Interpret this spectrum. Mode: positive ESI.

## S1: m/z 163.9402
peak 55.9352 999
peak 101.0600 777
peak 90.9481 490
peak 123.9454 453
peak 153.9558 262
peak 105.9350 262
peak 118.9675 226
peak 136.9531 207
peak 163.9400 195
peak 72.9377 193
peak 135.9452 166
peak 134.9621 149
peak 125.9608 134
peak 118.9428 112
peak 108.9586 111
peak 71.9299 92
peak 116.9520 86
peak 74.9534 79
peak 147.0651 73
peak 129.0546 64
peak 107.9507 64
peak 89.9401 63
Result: Reads as inorganic or metal-containing ion. tR 3.8 min.

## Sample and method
Source: Homo sapiens
Study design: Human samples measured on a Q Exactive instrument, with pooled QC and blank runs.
Method: Q Exactive
Title: data grenoble-08-06-2020-blabla
MassIVE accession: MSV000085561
